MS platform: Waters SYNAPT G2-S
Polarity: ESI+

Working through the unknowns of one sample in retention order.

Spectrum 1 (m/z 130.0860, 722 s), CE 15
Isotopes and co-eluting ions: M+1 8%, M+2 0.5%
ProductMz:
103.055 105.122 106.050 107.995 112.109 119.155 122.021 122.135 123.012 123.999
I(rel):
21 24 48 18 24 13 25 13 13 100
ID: Best ion formula, uncertain: C6H12NO2+. Some main peaks are unassigned, so the spectrum may be mixed.

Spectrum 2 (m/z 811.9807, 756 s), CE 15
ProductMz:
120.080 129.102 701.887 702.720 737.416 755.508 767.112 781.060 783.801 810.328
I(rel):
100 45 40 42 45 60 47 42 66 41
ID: By mass alone: 129.102 C6H13N2O+, 120.080 C8H10N+. The spectrum may be mixed.

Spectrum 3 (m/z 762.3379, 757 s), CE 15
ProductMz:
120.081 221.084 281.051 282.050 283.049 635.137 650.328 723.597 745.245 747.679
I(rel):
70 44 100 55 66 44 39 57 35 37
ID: By mass alone: 120.081 C8H10N+. The spectrum may be mixed.

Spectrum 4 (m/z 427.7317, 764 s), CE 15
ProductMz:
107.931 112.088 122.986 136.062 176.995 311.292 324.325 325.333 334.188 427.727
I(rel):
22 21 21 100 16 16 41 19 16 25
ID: Likely multiply charged ion. This ion alone may not settle the call. Estimated probability 0.90. The spectrum may be mixed.

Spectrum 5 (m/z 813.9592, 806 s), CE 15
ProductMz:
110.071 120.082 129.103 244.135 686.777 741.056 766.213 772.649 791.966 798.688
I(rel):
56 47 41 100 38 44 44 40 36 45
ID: By mass alone: 110.071 C5H8N3+. The spectrum may be mixed.

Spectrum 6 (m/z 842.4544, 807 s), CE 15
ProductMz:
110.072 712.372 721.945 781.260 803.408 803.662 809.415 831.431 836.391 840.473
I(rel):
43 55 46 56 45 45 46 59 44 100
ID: No annotation. The spectrum may be mixed.

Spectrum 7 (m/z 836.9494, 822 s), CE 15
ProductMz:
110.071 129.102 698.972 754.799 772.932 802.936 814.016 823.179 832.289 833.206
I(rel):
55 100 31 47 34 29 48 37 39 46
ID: By mass alone: 110.071 C5H8N3+. The spectrum may be mixed.

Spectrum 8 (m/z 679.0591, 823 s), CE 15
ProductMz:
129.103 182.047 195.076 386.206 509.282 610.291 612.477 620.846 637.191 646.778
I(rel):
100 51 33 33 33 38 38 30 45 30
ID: No annotation. The spectrum may be mixed.
